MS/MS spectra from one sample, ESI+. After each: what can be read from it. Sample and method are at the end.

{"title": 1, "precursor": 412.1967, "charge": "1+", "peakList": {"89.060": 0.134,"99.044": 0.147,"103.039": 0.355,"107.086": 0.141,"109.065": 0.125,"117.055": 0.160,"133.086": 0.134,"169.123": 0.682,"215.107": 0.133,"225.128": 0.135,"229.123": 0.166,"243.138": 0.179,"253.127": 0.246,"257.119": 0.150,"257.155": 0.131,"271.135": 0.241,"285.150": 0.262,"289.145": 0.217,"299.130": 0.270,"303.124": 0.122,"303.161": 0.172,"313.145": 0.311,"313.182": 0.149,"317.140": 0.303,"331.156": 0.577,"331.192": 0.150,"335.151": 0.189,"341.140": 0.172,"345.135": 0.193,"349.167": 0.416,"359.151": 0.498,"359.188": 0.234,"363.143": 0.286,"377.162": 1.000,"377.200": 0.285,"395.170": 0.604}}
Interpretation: Ion C20H30NO8+, likely [M+NH4]+ of C20H26O8; structure open. Eluted at 6.2 min.

{"title": 2, "precursor": 340.2122, "charge": "1+", "peakList": {"89.060": 0.229,"91.054": [0.123, "C7H7+"],"93.070": [0.106, "C7H9+"],"99.044": [0.171, "C5H7O2+"],"105.070": [0.109, "C8H9+"],"117.070": [0.103, "C9H9+"],"119.086": [0.132, "C9H11+"],"129.091": [0.153, "C7H13O2+"],"131.086": [0.143, "C10H11+"],"133.086": 0.123,"133.101": [0.112, "C10H13+"],"141.091": [0.857, "C8H13O2+"],"145.101": [0.139, "C11H13+"],"157.101": [0.117, "C12H13+"],"159.117": [0.104, "C12H15+"],"171.117": [0.136, "C13H15+"],"173.133": [0.111, "C13H17+"],"195.123": [0.145, "C8H19O5+"],"199.112": 0.188,"201.128": 0.102,"217.123": 0.205,"231.138": [0.195, "C15H19O2+"],"245.118": [0.160, "C15H17O3+"],"259.134": [0.293, "C16H19O3+"],"263.128": [0.124, "C15H19O4+"],"277.144": [0.335, "C16H21O4+"],"287.128": 0.214,"287.165": [0.181, "C18H23O3+"],"291.123": 0.107,"291.181": 0.103,"304.191": [0.204, "C18H26NO3+"],"305.139": 1.000,"305.175": [0.296, "C18H25O4+"],"322.202": [0.438, "C18H28NO4+"],"323.149": 0.719,"323.185": [0.114, "C18H27O5+"]}}
Interpretation: The ion is C18H30NO5+. (p = 0.97). Eluted at 6.1 min.

{"title": 3, "precursor": 484.2180, "charge": "1+", "peakList": {"81.070": [0.332, "C6H9+"],"83.049": [0.312, "C5H7O+"],"89.060": [0.409, "C4H9O2+"],"95.049": [0.434, "C6H7O+"],"99.044": [0.420, "C5H7O2+"],"107.086": [0.394, "C8H11+"],"109.065": [0.357, "C7H9O+"],"119.086": [0.356, "C9H11+"],"123.081": [0.376, "C8H11O+"],"135.080": [0.306, "C9H11O+"],"145.102": [0.324, "C11H13+"],"147.081": [0.324, "C10H11O+"],"149.096": [0.318, "C10H13O+"],"151.076": [0.316, "C9H11O2+"],"157.101": [0.320, "C12H13+"],"163.076": [0.312, "C10H11O2+"],"297.149": 0.402,"325.143": [0.378, "C20H21O4+"],"343.154": [0.481, "C20H23O5+"],"357.170": [0.358, "C21H25O5+"],"371.147": 0.475,"385.162": 0.504,"385.209": [0.344, "C19H31NO7+•"],"389.158": 0.464,"403.173": 0.810,"407.169": 0.318,"413.149": 0.410,"413.206": [0.343, "C20H31NO8+•"],"417.150": 0.524,"421.189": 0.431,"431.162": 0.916,"431.212": 0.403,"435.164": [0.455, "C22H27O9+"],"449.175": 1.000,"449.227": 0.347,"467.189": 0.450}}
Interpretation: The ion is C23H34NO10+. This scan alone may not settle the call. (p = 0.98). Eluted at 6.1 min.

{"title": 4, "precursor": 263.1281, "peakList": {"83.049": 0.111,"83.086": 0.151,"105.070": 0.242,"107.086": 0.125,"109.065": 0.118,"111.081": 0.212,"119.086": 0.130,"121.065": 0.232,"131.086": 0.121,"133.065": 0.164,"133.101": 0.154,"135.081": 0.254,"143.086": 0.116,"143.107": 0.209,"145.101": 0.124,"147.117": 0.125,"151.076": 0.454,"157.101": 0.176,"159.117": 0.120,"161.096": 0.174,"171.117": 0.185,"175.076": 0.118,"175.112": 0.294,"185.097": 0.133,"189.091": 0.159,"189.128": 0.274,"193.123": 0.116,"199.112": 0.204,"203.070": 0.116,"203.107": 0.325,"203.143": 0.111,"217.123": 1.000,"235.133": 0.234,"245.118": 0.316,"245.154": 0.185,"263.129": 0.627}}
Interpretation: Precursor loses H2O to 245.118, CH2O2 to 217.123, C2H4O2 to 203.107, C2H2O3 to 189.128. Fragments with one fitting formula: 171.117 C13H15+, 159.117 C12H15+, 157.101 C12H13+, 147.117 C11H15+, 145.101 C11H13+, 143.107 C8H15O2+, 143.086 C11H11+, 135.081 C9H11O+, 133.101 C10H13+, 131.086 C10H11+, 121.065 C8H9O+, 119.086 C9H11+, 111.081 C7H11O+, 109.065 C7H9O+, 107.086 C8H11+, 105.070 C8H9+, 83.086 C6H11+, 83.049 C5H7O+. Eluted at 6.2 min.

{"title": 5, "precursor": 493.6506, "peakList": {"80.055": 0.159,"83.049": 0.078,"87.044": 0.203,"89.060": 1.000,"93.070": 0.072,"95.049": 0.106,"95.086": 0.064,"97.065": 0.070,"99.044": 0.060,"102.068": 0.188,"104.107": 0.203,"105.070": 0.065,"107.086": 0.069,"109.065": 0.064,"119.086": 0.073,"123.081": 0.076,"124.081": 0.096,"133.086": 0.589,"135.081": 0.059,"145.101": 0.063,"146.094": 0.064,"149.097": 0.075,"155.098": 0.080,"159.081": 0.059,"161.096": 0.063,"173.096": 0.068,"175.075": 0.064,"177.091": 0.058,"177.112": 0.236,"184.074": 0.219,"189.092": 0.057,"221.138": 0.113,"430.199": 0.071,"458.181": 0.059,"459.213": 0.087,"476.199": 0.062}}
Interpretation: Fragments with one fitting formula: 149.097 C10H13O+, 145.101 C11H13+, 135.081 C9H11O+, 133.086 C6H13O3+, 123.081 C8H11O+, 119.086 C9H11+, 109.065 C7H9O+, 107.086 C8H11+, 105.070 C8H9+, 104.107 C5H14NO+, 99.044 C5H7O2+, 97.065 C6H9O+, 95.086 C7H11+, 95.049 C6H7O+, 93.070 C7H9+, 89.060 C4H9O2+, 87.044 C4H7O2+, 83.049 C5H7O+. Commonly read as 133.086 (polyethylene glycol unit), 104.107 (choline), 89.060 (polyethylene glycol unit), though other structures fit. Eluted at 6.0 min.

{"title": 6, "precursor": 571.3384, "charge": "1+", "peakList": {"79.055": [0.042, "C6H7+"],"81.070": 0.038,"91.054": 0.038,"93.070": [0.059, "C7H9+"],"94.065": [0.084, "C6H8N+"],"95.049": [0.051, "C6H7O+"],"95.086": [0.048, "C7H11+"],"96.081": [0.056, "C6H10N+"],"98.097": [0.042, "C6H12N+"],"105.070": [0.065, "C8H9+"],"107.086": [0.057, "C8H11+"],"109.065": 0.032,"119.086": [0.054, "C9H11+"],"121.065": 0.036,"122.097": 0.040,"131.086": [0.044, "C10H11+"],"133.065": [0.088, "C9H9O+"],"133.101": [0.064, "C10H13+"],"134.096": 0.037,"145.102": [0.049, "C11H13+"],"149.097": 0.033,"150.092": [0.095, "C9H12NO+"],"150.128": [0.055, "C10H16N+"],"157.101": 0.031,"161.097": 0.034,"178.123": [0.114, "C11H16NO+"],"196.134": [0.054, "C11H18NO2+"],"250.181": [0.042, "C15H24NO2+"],"318.243": [0.066, "C20H32NO2+"],"432.292": 0.036,"450.300": [0.042, "C29H40NO3+"],"468.311": 0.035,"485.340": [0.045, "C29H45N2O4+"],"509.339": [0.083, "C31H45N2O4+"],"527.349": [1.000, "C31H47N2O5+"],"571.339": [0.259, "C32H47N2O7+ (precursor)"]}}
Interpretation: Ion C32H47N2O7+, likely [M+H]+ of C32H46N2O7; structure open. (p = 0.90). Eluted at 6.4 min.

{"title": 7, "precursor": 410.2173, "peakList": {"157.102": [0.193, "C12H13+"],"185.133": [0.196, "C14H17+"],"213.128": [0.248, "C15H17O+"],"217.123": [0.208, "C14H17O2+"],"225.128": [0.222, "C16H17O+"],"227.108": 0.196,"231.138": [0.479, "C15H19O2+"],"241.123": 0.229,"255.138": 0.267,"259.133": [0.651, "C16H19O3+"],"269.118": 0.224,"269.154": [0.246, "C18H21O2+"],"283.134": [0.243, "C18H19O3+"],"283.170": [0.233, "C19H23O2+"],"287.129": 0.232,"291.159": [0.582, "C17H23O4+"],"297.150": [0.251, "C19H21O3+"],"301.145": [0.333, "C18H21O4+"],"311.129": [0.246, "C19H19O4+"],"311.165": [0.399, "C20H23O3+"],"315.124": [0.269, "C18H19O5+"],"315.160": [0.315, "C19H23O4+"],"329.139": [0.506, "C19H21O5+"],"329.176": [0.624, "C20H25O4+"],"333.134": [0.198, "C18H21O6+"],"333.171": [0.211, "C19H25O5+"],"339.161": [0.237, "C21H23O4+"],"347.149": [0.588, "C19H23O6+"],"347.187": [0.391, "C20H27O5+"],"357.133": 0.373,"357.171": [0.698, "C21H25O5+"],"361.129": 0.215,"375.144": 1.000,"375.183": 0.985,"393.155": 0.723,"393.193": 0.686}}
Interpretation: Ion C21H32NO7+, likely [M+NH4]+ of C21H28O7; structure open. (p = 0.95). Eluted at 6.3 min.

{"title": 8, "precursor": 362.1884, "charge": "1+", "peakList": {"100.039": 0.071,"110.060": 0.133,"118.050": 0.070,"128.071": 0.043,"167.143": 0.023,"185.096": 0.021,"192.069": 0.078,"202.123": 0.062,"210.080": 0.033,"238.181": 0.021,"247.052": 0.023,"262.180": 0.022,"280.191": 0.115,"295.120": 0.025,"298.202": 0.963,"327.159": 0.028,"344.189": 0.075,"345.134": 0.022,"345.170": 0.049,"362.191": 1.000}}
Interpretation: Fragments with one fitting formula: 118.050 C4H8NO3+, 110.060 C6H8NO+, 100.039 C4H6NO2+. Eluted at 6.0 min.

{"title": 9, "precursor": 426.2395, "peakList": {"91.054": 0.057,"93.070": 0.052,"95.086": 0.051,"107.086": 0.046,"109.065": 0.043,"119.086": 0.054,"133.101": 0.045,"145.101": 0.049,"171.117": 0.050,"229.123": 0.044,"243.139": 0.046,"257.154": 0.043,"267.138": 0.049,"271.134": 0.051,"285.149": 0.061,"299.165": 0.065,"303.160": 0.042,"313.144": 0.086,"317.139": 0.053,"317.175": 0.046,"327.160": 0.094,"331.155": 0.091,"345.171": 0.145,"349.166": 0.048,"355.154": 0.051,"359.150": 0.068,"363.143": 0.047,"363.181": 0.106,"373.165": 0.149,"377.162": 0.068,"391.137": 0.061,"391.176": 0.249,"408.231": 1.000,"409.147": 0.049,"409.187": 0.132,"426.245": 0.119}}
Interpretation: Fragments with one fitting formula: 119.086 C9H11+, 95.086 C7H11+, 93.070 C7H9+, 91.054 C7H7+. Tentative formulas, best first: C22H37NO5P+, score 0.37. Eluted at 6.3 min.

{"title": 10, "precursor": 482.2390, "charge": "1+", "peakList": {"95.049": [0.366, "C6H7O+"],"107.086": [0.408, "C8H11+"],"109.065": [0.501, "C7H9O+"],"119.086": [0.455, "C9H11+"],"123.081": [0.346, "C8H11O+"],"133.101": [0.381, "C10H13+"],"135.081": [0.383, "C9H11O+"],"145.101": [0.355, "C11H13+"],"149.097": [0.374, "C10H13O+"],"159.080": [0.323, "C11H11O+"],"165.092": [0.327, "C10H13O2+"],"173.096": [0.366, "C12H13O+"],"189.091": [0.317, "C12H13O2+"],"309.149": 0.329,"323.165": [0.330, "C21H23O3+"],"341.176": [0.408, "C21H25O4+"],"355.156": [0.337, "C21H23O5+"],"365.175": [0.324, "C23H25O4+"],"369.171": [0.583, "C22H25O5+"],"373.165": [0.366, "C21H25O6+"],"383.187": [0.568, "C23H27O5+"],"387.138": 0.355,"387.185": 0.366,"394.238": 0.671,"401.149": 0.448,"401.202": 0.672,"405.199": [0.334, "C18H31NO9+•"],"411.178": 0.351,"415.183": [0.320, "C19H29NO9+•"],"419.209": [0.372, "C23H31O7+"],"429.194": 1.000,"436.250": 0.772,"447.161": 0.684,"447.211": 0.980,"465.172": 0.429,"465.228": 0.443}}
Interpretation: The ion is C24H36NO9+. (p = 0.99). Eluted at 6.3 min.

{"title": 11, "precursor": 354.2126, "charge": "1+", "peakList": {"83.086": 0.023,"87.044": [0.044, "C4H7O2+"],"99.044": [0.080, "C5H7O2+"],"103.039": [0.212, "C4H7O3+"],"111.081": 0.026,"117.055": [0.075, "C5H9O3+"],"141.091": [0.346, "C8H13O2+"],"155.107": [1.000, "C9H15O2+"],"163.097": 0.031,"171.117": 0.023,"173.096": 0.021,"185.133": 0.023,"213.127": 0.022,"217.123": 0.021,"227.143": 0.025,"231.138": 0.038,"245.154": 0.037,"255.138": 0.032,"259.133": 0.032,"273.149": 0.079,"277.144": 0.025,"291.123": 0.027,"291.159": 0.066,"301.144": 0.078,"319.118": 0.036,"319.154": 0.164,"337.128": 0.047,"337.165": 0.145}}
Interpretation: Tentative composition C15H32NO8+. (p = 0.56). Eluted at 6.0 min.

{"title": 12, "precursor": 412.2334, "peakList": {"83.049": [0.232, "C5H7O+"],"95.049": [0.194, "C6H7O+"],"95.086": [0.143, "C7H11+"],"109.065": [0.113, "C7H9O+"],"135.081": [0.117, "C9H11O+"],"137.096": [0.143, "C9H13O+"],"165.091": [0.321, "C10H13O2+"],"177.091": [0.118, "C11H13O2+"],"229.123": 0.162,"230.139": [0.127, "C11H20NO4+"],"243.138": 0.190,"253.123": 0.128,"257.118": 0.154,"257.155": 0.152,"269.155": [0.116, "C18H21O2+"],"271.134": 0.229,"285.150": [0.245, "C18H21O3+"],"289.145": 0.164,"299.129": [0.270, "C18H19O4+"],"303.160": [0.178, "C18H23O4+"],"313.145": [0.279, "C19H21O4+"],"313.181": [0.154, "C20H25O3+"],"317.140": [0.312, "C18H21O5+"],"331.156": [0.520, "C19H23O5+"],"331.192": [0.165, "C20H27O4+"],"335.150": [0.184, "C18H23O6+"],"341.139": 0.144,"341.177": [0.117, "C21H25O4+"],"345.135": 0.165,"349.166": [0.403, "C19H25O6+"],"359.150": 0.474,"359.188": 0.230,"363.145": 0.254,"377.159": 1.000,"377.199": 0.234,"395.171": 0.581}}
Interpretation: Ion C21H34NO7+, likely [M+NH4]+ of C21H30O7; structure open. (p = 0.71). Eluted at 6.1 min.

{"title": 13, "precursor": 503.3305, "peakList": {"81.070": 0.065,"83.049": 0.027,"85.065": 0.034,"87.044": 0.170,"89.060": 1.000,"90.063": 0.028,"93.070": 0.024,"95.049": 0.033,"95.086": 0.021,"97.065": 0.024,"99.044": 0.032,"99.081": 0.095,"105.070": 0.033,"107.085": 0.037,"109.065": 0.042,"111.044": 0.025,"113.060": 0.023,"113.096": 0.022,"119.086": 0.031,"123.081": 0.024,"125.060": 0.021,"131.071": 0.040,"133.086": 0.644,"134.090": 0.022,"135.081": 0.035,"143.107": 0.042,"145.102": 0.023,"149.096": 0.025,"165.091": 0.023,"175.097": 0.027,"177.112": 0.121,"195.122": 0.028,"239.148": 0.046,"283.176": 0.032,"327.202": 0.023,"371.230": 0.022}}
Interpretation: Fragments with one fitting formula: 133.086 C6H13O3+, 99.081 C6H11O+, 89.060 C4H9O2+, 87.044 C4H7O2+, 81.070 C6H9+. Commonly read as 133.086 (polyethylene glycol unit), 89.060 (polyethylene glycol unit), though other structures fit. Eluted at 6.1 min.

{"title": 14, "precursor": 486.2912, "charge": "1+", "peakList": {"83.086": 0.027,"87.044": [0.055, "C4H7O2+"],"89.060": [0.076, "C4H9O2+"],"99.044": [0.098, "C5H7O2+"],"103.039": [0.226, "C4H7O3+"],"104.107": 0.086,"111.081": 0.022,"117.055": [0.138, "C5H9O3+"],"129.091": [0.128, "C7H13O2+"],"131.070": 0.020,"133.086": [0.061, "C6H13O3+"],"141.091": [0.379, "C8H13O2+"],"147.066": 0.026,"155.107": [1.000, "C9H15O2+"],"184.074": [0.102, "C9H12O4+•"],"433.185": 0.028,"451.201": 0.023,"454.258": 0.031}}
Interpretation: Ion C21H44NO11+, likely [M+NH4]+ of C21H40O11; structure open. Likely class: Carboxylic acids and derivatives. This scan alone may not settle the call. (p = 0.92). Eluted at 6.4 min.

{"title": 15, "precursor": 368.2282, "charge": "1+", "peakList": {"87.044": [0.096, "C4H7O2+"],"89.060": [0.065, "C4H9O2+"],"99.044": [0.090, "C5H7O2+"],"103.039": [0.485, "C4H7O3+"],"107.086": [0.055, "C8H11+"],"125.096": [0.060, "C8H13O+"],"138.092": 0.102,"157.101": [0.045, "C12H13+"],"159.117": [0.047, "C12H15+"],"163.097": [0.103, "C7H15O4+"],"169.122": [1.000, "C10H17O2+"],"171.117": [0.046, "C13H15+"],"191.091": [0.060, "C8H15O5+"],"195.121": 0.048,"209.102": [0.068, "C8H17O6+"],"231.138": 0.048,"245.118": 0.044,"245.154": 0.056,"259.133": 0.063,"259.169": 0.061,"269.154": 0.068,"273.149": 0.057,"287.128": 0.073,"287.164": 0.141,"291.123": 0.048,"291.159": 0.043,"305.138": 0.119,"305.175": 0.112,"315.123": 0.064,"315.159": 0.156,"315.196": 0.050,"333.132": 0.160,"333.170": 0.301,"333.205": 0.060,"351.143": 0.165,"351.181": 0.208}}
Interpretation: Ion C16H34NO8+, likely [M+NH4]+ of C16H30O8; structure open. (p = 0.84). Eluted at 6.5 min.

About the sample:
Source given for the study: Ocean Environmental Samples
Mass spectrometer: Q Exactive
Method: Q Exactive
Project: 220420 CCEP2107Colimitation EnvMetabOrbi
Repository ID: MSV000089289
